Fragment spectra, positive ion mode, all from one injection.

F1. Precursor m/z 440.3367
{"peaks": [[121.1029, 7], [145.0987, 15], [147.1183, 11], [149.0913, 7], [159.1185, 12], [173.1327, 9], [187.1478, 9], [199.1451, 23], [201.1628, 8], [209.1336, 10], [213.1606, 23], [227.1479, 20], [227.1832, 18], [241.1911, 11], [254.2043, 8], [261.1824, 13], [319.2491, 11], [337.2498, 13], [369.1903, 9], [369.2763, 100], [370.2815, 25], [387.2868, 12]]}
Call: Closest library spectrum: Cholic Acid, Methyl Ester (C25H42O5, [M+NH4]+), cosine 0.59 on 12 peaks; too weak to name it. No confident formula. Fragments with one fitting formula: 173.1327 C13H17+, 149.0913 C5H13N2O3+. Elutes at 340 s.

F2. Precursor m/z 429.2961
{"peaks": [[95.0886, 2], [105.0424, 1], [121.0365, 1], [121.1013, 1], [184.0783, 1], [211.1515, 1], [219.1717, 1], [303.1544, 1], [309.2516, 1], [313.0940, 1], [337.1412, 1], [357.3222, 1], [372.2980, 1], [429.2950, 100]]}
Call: Composition C25H42NaO4+; not identified further. Another ion of the same compound would help confirm this. Elutes at 391 s.

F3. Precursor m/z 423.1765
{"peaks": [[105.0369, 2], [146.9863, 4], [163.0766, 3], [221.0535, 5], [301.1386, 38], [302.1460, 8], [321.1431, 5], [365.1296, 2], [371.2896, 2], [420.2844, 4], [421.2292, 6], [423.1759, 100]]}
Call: Tentative composition C23H28NaO6+. A better scan would help confirm this. Elutes at 392 s.

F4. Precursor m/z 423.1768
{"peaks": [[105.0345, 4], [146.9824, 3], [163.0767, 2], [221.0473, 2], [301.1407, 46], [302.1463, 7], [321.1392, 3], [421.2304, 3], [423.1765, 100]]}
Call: Tentative composition C23H28NaO6+. A better scan would help confirm this. Elutes at 394 s.
Peak formulas, by exact mass: 105.0345 C7H5O+; 301.1407 C16H22NaO4+; 423.1765 C23H28NaO6+ (precursor)

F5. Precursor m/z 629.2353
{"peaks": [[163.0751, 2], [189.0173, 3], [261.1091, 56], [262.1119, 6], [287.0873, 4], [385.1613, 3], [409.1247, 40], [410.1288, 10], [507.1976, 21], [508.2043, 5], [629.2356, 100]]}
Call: Tentative composition C34H38NaO10+. Elutes at 423 s.
Peak formulas, by exact mass: 163.0751 C10H11O2+; 261.1091 C13H18NaO4+; 385.1613 C20H26NaO6+; 409.1247 C21H22NaO7+; 629.2356 C34H38NaO10+ (precursor)

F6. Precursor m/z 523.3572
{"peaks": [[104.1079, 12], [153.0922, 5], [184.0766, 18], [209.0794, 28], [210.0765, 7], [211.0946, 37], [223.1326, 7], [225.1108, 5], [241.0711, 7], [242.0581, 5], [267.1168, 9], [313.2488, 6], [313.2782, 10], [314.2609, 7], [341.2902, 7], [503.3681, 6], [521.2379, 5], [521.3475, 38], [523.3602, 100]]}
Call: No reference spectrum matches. No confident formula. Fragments with one fitting formula: 153.0922 C9H13O2+, 104.1079 C5H14NO+. Commonly read as 104.1079 (choline), though other structures fit. Elutes at 461 s.

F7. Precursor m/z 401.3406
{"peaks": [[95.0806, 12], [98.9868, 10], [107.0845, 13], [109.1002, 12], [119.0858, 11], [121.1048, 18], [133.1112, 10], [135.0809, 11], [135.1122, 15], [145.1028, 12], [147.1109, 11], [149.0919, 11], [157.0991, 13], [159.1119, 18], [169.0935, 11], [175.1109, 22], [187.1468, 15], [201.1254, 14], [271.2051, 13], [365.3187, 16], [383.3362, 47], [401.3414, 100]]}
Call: Composition C27H45O2+; not identified further. Elutes at 484 s.

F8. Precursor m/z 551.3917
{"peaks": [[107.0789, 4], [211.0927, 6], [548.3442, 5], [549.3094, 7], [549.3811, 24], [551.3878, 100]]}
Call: Tentative composition C30H56NaO7+. A better scan would help confirm this. Elutes at 491 s.

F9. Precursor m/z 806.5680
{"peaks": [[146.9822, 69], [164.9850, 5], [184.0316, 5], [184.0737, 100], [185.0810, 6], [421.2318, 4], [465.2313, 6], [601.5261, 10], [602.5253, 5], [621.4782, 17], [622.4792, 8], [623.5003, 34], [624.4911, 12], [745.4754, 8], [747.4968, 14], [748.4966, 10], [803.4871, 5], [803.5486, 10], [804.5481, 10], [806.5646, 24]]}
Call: C46H81NO8P+; most likely C46H80NO8P as [M+H]+. No structure assigned. Elutes at 510 s.
Peak formulas, by exact mass: 184.0737 C5H15NO4P+; 185.0810 C9H13O4+; 621.4782 C40H63NO4+•; 747.4968 C43H72O8P+ loss of C3H9N; 748.4966 C42H71NO8P+ loss of C4H10; 806.5646 C46H81NO8P+ (precursor)

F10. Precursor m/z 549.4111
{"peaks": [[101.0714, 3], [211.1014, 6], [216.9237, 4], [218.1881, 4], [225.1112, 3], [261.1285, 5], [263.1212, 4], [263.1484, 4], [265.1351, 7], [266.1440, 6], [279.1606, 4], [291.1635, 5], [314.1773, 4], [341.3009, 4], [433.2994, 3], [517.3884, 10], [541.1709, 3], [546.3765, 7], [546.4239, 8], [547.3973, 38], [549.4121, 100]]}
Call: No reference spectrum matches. No confident formula. Neutral losses: CH4O to 517.3884. Fragments with one fitting formula: 101.0714 C4H9N2O+. Elutes at 511 s.

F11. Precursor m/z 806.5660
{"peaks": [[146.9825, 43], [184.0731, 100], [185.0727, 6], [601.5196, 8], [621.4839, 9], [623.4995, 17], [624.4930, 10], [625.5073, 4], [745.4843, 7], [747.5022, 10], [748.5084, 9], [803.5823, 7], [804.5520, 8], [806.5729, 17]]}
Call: C46H81NO8P+; most likely C46H80NO8P as [M+H]+. No structure assigned. Elutes at 511 s.
Peak formulas, by exact mass: 184.0731 C5H15NO4P+; 601.5196 C39H69O4+; 806.5729 C46H81NO8P+ (precursor)

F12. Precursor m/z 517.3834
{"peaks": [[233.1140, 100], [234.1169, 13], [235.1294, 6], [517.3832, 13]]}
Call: C30H54NaO5+; most likely C30H54O5 as [M+Na]+. No structure assigned. Elutes at 518 s.
Peak formulas, by exact mass: 233.1140 C12H18NaO3+; 235.1294 C12H20NaO3+; 517.3832 C30H54NaO5+ (precursor)

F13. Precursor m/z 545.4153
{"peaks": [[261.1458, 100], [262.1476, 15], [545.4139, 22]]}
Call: C32H58NaO5+; most likely C32H58O5 as [M+Na]+. No structure assigned. Elutes at 525 s.
Candidates for C32H58O5 [M+Na]+, with the chance of each: CCCCCCCCCCCCCCCCCC(=O)OC1CCC(C)C23OC(C)C(CC(O)C12C)C3O (in silico) 0.04; CCCCCCCCCCCCCCCCCC(=O)OC1CCC(O)C2CC(=O)OC(C)CCCCC12 (in silico) 0.03; CCCCCCCCCCCCCCCCCOC1OC2OC3(C)CCC4C(C)CCC(C1C)C24OO3 (in silico) 0.03; something else 0.90
Peak formulas, by exact mass: 261.1458 C14H22NaO3+; 545.4139 C32H58NaO5+ (precursor)

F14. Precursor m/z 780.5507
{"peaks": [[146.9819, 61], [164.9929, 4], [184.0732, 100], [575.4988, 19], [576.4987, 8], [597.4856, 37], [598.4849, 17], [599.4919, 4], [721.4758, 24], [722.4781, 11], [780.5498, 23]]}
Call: Tentative composition C42H80NNaO8P+. Likely class: Glycerophospholipids. Elutes at 526 s.
Peak formulas, by exact mass: 146.9819 C2H5NaO4P+; 164.9929 C2H7NaO5P+; 721.4758 C39H71NaO8P+ loss of C3H9N; 780.5498 C42H80NNaO8P+ (precursor)

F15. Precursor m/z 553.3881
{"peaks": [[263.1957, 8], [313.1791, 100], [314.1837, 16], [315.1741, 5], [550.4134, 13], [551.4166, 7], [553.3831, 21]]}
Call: Tentative composition C30H58NaO5S+. Elutes at 533 s.
Candidates for C30H58O5S [M+Na]+, with the chance of each: Didodecyl 3,3'-sulphinylbispropionate, CCCCCCCCCCCCOC(=O)CC[S+]([O-])CCC(=O)OCCCCCCCCCCCC 0.37; something else 0.63
Peak formulas, by exact mass: 313.1791 C15H30NaO3S+

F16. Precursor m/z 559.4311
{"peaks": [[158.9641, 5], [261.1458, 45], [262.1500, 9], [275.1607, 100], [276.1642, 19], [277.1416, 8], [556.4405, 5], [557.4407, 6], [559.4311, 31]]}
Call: Tentative composition C33H60NaO5+. A better scan would help confirm this. Elutes at 537 s.
Peak formulas, by exact mass: 261.1458 C14H22NaO3+; 275.1607 C15H24NaO3+; 559.4311 C33H60NaO5+ (precursor)

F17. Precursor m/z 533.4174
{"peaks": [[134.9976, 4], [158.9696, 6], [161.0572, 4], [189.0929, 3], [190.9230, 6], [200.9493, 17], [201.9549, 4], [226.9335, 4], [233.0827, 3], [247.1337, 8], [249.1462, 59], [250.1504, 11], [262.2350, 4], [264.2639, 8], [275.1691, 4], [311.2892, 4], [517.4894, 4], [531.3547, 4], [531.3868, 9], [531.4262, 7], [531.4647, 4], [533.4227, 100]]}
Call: Tentative composition C33H57O5+. Elutes at 544 s.

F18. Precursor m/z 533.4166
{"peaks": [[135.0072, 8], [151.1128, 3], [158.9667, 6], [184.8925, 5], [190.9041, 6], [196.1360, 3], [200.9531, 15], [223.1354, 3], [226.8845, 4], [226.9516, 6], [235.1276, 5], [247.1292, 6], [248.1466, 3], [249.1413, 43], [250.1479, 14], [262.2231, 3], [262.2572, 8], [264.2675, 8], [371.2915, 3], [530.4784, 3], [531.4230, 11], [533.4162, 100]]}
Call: Tentative composition C31H58NaO5+. A better scan would help confirm this. Elutes at 544 s.

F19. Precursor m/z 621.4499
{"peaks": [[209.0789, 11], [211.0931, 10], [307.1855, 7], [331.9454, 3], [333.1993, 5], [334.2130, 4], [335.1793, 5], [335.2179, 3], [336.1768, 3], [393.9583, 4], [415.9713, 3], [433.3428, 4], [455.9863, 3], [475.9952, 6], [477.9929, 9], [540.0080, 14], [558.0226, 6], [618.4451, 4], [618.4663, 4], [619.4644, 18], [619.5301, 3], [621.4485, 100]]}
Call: Tentative composition C38H62NaO5+. Another ion of the same compound would help confirm this. Elutes at 548 s.

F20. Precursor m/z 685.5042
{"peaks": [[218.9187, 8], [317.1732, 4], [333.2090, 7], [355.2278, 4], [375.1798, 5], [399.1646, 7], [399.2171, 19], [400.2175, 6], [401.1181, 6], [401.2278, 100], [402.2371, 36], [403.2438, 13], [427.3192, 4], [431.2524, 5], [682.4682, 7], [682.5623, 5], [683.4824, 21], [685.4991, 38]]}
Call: Tentative composition C40H70NaO7+. Elutes at 555 s.
Peak formulas, by exact mass: 355.2278 C23H31O3+; 399.2171 C22H32NaO5+; 401.2278 C22H34NaO5+; 402.2371 C22H35NaO5+•; 403.2438 C22H36NaO5+; 685.4991 C40H70NaO7+ (precursor)

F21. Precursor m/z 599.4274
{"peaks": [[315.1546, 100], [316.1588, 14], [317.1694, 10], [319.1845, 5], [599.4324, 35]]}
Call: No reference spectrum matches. Formula candidates: C32H59N2O8+ (score 0.15, explains 81%). Elutes at 556 s.

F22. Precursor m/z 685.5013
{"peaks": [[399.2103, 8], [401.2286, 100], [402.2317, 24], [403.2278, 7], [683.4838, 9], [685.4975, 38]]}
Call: Tentative composition C40H70NaO7+. Elutes at 556 s.
Peak formulas, by exact mass: 401.2286 C22H34NaO5+; 685.4975 C40H70NaO7+ (precursor)

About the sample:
Source given for the study: animalia
Mass spectrometer: maXis
Preparation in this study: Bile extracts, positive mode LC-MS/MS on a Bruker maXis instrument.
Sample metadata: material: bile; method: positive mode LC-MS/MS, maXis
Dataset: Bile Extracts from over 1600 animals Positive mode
